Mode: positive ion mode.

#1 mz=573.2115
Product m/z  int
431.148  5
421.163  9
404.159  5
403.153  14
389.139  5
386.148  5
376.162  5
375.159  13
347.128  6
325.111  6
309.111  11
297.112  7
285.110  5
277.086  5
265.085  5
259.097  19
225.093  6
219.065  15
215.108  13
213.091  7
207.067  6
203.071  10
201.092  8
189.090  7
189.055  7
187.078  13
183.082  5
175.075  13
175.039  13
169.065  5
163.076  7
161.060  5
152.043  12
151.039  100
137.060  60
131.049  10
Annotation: Tentative composition C33H33O9+. Eluted at 3.4 min.
Peaks: 131.049 = C9H7O+; 137.060 = C8H9O2+; 151.039 = C8H7O3+; 161.060 = C10H9O2+; 163.076 = C10H11O2+; 169.065 = C12H9O+; 175.039 = C10H7O3+; 175.075 = C11H11O2+; 183.082 = C13H11O+; 189.055 = C11H9O3+; 189.090 = C12H13O2+; 201.092 = C13H13O2+; 203.071 = C12H11O3+; 213.091 = C14H13O2+; 215.108 = C14H15O2+; 219.065 = C12H11O4+; 259.097 = C15H15O4+; 277.086 = C18H13O3+; 297.112 = C18H17O4+; 347.128 = C22H19O4+; 375.159 = C24H23O4+; 389.139 = C24H21O5+

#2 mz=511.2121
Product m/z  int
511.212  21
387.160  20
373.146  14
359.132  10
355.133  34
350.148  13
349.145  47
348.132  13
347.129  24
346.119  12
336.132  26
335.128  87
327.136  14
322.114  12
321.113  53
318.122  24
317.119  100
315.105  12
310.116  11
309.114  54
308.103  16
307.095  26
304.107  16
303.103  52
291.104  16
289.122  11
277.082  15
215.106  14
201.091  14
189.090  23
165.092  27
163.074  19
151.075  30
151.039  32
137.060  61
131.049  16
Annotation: Probably not a sample metabolite as such: calcium adduct ion, CaC18H39N4O8S+. Eluted at 3.8 min.

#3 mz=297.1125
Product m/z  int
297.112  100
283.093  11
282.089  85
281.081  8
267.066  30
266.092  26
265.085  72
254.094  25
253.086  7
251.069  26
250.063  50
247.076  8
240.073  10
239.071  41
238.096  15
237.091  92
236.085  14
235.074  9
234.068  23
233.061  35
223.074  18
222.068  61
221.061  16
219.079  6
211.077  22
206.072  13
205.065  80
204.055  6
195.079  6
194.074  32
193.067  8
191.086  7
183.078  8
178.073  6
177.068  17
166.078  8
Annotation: Ion C18H17O4+, likely [M+H]+ of C18H16O4; structure open. Eluted at 3.7 min.
Possible structures for C18H16O4 [M+H]+ (probability): 0.37 5-(4-hydroxy-3-methoxyphenyl)-3-methoxynaphthalen-2-ol, COc1cc(-c2cccc3cc(O)c(OC)cc23)ccc1O; 0.11 Dehydroxymethylailanthoidol, C=Cc1cc(OC)c2oc(-c3ccc(O)c(OC)c3)cc2c1; 0.09 8-(4-hydroxy-3-methoxyphenyl)-3-methoxynaphthalen-2-ol, COc1cc(-c2cccc3cc(OC)c(O)cc23)ccc1O; 0.05 COc1ccc(C=Cc2cc(OC)c3ccoc3c2)cc1O; 0.05 COc1ccc(C=Cc2cc(OC)c3occc3c2)cc1O; 0.33 something else
Peaks: 191.086 = C15H11+; 194.074 = C14H10O+•; 205.065 = C15H9O+; 222.068 = C15H10O2+•; 233.061 = C16H9O2+; 234.068 = C16H10O2+•; 237.091 = C16H13O2+; 239.071 = C15H11O3+; 247.076 = C17H11O2+; 250.063 = C16H10O3+•; 253.086 = C16H13O3+; 254.094 = C16H14O3+•; 265.085 = C17H13O3+; 267.066 = C16H11O4+; 281.081 = C17H13O4+; 282.089 = C17H14O4+•; 297.112 = precursor

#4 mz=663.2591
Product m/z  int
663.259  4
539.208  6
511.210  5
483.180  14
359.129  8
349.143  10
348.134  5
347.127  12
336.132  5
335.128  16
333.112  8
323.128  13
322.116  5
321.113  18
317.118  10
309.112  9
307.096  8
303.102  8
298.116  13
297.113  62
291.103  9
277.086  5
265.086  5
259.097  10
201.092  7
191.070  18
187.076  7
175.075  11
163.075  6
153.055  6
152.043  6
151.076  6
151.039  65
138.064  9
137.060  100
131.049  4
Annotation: Tentative composition C40H39O9+. Eluted at 3.6 min.
Peaks: 131.049 = C9H7O+; 137.060 = C8H9O2+; 151.039 = C8H7O3+; 151.076 = C9H11O2+; 153.055 = C8H9O3+; 163.075 = C10H11O2+; 175.075 = C11H11O2+; 187.076 = C12H11O2+; 191.070 = C11H11O3+; 201.092 = C13H13O2+; 259.097 = C15H15O4+; 265.086 = C17H13O3+; 277.086 = C18H13O3+; 291.103 = C19H15O3+; 297.113 = C18H17O4+; 303.102 = C20H15O3+; 307.096 = C19H15O4+; 309.112 = C19H17O4+; 317.118 = C21H17O3+; 321.113 = C20H17O4+; 323.128 = C20H19O4+; 333.112 = C21H17O4+; 335.128 = C21H19O4+; 347.127 = C22H19O4+; 349.143 = C22H21O4+; 359.129 = C23H19O4+; 483.180 = C30H27O6+; 539.208 = C33H31O7+; 663.259 = precursor

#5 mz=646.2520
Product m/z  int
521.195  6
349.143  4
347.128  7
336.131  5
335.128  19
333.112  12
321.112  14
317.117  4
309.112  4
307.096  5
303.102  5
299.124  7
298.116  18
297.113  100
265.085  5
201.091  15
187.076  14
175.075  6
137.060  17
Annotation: No confident match or formula. Eluted at 3.6 min.

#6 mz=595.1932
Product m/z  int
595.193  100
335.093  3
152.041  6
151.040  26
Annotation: Tentative composition C33H32NaO9+. Another ion of the same compound would help confirm this. Eluted at 3.4 min.
Peaks: 151.040 = C8H7O3+; 335.093 = C20H15O5+; 595.193 = precursor

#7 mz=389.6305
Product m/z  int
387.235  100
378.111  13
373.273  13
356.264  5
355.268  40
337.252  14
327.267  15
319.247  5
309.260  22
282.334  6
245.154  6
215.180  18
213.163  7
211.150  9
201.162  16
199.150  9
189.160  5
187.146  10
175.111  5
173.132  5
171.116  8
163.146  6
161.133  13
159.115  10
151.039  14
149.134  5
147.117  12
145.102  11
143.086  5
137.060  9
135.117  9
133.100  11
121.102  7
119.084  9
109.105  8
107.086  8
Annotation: Fragments with one fitting formula: 147.117 C11H15+, 145.102 C11H13+, 137.060 C8H9O2+, 135.117 C10H15+, 107.086 C8H11+. Eluted at 3.8 min.

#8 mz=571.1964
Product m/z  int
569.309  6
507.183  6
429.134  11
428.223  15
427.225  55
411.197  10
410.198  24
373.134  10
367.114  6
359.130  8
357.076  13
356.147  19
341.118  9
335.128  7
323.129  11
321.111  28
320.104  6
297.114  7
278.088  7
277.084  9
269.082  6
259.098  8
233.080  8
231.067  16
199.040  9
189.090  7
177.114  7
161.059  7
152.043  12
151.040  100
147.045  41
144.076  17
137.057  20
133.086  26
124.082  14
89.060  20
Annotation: Fragments with one fitting formula: 133.086 C6H13O3+, 89.060 C4H9O2+. Commonly read as 133.086 (polyethylene glycol unit), 89.060 (polyethylene glycol unit), though other structures fit. Eluted at 3.3 min.

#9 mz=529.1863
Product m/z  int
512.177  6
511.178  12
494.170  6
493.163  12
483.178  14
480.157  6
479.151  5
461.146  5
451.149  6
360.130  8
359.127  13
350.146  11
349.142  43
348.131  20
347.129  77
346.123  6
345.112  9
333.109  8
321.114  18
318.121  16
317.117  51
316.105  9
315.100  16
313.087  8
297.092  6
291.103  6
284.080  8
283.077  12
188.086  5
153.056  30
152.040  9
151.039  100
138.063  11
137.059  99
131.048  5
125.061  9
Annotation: Tentative composition C31H29O8+. Eluted at 3.6 min.
Peaks: 125.061 = C7H9O2+; 137.059 = C8H9O2+; 151.039 = C8H7O3+; 153.056 = C8H9O3+; 283.077 = C20H11O2+; 297.092 = C21H13O2+; 317.117 = C21H17O3+; 345.112 = C22H17O4+; 347.129 = C22H19O4+; 479.151 = C30H23O6+

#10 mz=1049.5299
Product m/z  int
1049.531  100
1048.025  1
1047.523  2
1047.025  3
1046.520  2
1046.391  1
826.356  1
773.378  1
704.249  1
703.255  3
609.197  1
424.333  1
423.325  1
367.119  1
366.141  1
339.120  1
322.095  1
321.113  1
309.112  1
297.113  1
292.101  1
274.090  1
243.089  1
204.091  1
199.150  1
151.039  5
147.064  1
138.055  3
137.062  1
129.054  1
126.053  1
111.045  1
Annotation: Ion formula C52H82NaO20+; adduct and structure open. Another ion of the same compound would help confirm this. Eluted at 3.7 min.

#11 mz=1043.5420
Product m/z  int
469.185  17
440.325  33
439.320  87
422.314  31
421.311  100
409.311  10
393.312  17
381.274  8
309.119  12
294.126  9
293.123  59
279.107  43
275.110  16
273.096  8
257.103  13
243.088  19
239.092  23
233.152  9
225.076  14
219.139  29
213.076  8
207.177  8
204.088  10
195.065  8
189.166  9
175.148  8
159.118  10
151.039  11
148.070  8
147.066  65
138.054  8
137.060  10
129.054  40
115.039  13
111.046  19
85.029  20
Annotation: Tentatively Ciwujianoside C1, C=C1CCC2(C(=O)OC3OC(COC4OC(CO)C(OC5OC(C)C(O)C(O)C5O)C(O)C4O)C(O)C(O)C3O)CCC3(C)C(=CCC4C5(C)CCC(OC6OCC(O)C(O)C6O)C(C)(C)C5CCC43C)C2C1 or a related isomer (C52H82O21, [M+H]+). Eluted at 3.4 min.
Peaks: 85.029 = C4H5O2+; 115.039 = C5H7O3+; 129.054 = C6H9O3+; 137.060 = C8H9O2+; 147.066 = C6H11O4+; 151.039 = C8H7O3+; 159.118 = C12H15+; 175.148 = C13H19+; 195.065 = C10H11O4+; 213.076 = C10H13O5+; 219.139 = C14H19O2+; 225.076 = C11H13O5+; 239.092 = C12H15O5+; 279.107 = C11H19O8+; 293.123 = C12H21O8+; 309.119 = C12H21O9+; 409.311 = C28H41O2+; 421.311 = C29H41O2+; 439.320 = C29H43O3+; 469.185 = C26H29O8+

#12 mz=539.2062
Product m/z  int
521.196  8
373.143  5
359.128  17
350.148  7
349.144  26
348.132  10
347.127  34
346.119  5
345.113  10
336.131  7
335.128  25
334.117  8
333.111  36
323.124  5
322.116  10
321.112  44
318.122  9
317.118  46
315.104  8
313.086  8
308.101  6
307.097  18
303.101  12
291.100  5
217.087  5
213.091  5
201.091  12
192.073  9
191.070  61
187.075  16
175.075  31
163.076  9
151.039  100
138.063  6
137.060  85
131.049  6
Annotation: Fragments with one fitting formula: 137.060 C8H9O2+, 131.049 C9H7O+. Ranked ion formulas (unconfirmed): C28H32ClN4O5+, score 0.08. Eluted at 3.6 min.

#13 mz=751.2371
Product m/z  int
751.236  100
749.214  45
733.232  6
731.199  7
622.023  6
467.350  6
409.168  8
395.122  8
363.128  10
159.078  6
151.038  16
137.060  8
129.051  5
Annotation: Ion formula C40H40NaO13+; adduct and structure open. Another ion of the same compound would help confirm this. Eluted at 3.4 min.

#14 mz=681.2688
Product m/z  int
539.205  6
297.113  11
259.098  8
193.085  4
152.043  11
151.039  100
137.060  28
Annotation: [M+H]+ of C40H40O10; best candidate, uncertain: Ramonanin B, (rel)-, C=C1C(c2ccc(O)c(OC)c2)OC(c2ccc(O)c(OC)c2)C12CCC1=C(C2)C(c2ccc(O)c(OC)c2)OC1c1ccc(O)c(OC)c1. Eluted at 3.8 min.
Possible structures for C40H40O10 [M+H]+ (probability): 0.69 Ramonanin B, (rel)-, C=C1C(c2ccc(O)c(OC)c2)OC(c2ccc(O)c(OC)c2)C12CCC1=C(C2)C(c2ccc(O)c(OC)c2)OC1c1ccc(O)c(OC)c1; 0.31 something else
Peaks: 137.060 = C8H9O2+; 151.039 = C8H7O3+; 259.098 = C15H15O4+; 297.113 = C18H17O4+

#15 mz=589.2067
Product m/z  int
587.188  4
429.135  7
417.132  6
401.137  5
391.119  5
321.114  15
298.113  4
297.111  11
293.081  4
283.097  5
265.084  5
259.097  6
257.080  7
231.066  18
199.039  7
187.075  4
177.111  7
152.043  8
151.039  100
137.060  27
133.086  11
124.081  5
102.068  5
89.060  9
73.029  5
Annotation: Fragments with one fitting formula: 137.060 C8H9O2+, 133.086 C6H13O3+, 89.060 C4H9O2+. Eluted at 3.3 min.

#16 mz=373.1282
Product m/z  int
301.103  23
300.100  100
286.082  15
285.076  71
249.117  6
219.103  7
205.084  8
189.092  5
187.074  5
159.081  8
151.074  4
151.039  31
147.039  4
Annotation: Tentative composition C20H21O7+. Another ion of the same compound would help confirm this. Eluted at 3.2 min.
Peaks: 151.039 = C8H7O3+; 159.081 = C11H11O+; 189.092 = C12H13O2+; 285.076 = C16H13O5+; 300.100 = C17H16O5+•
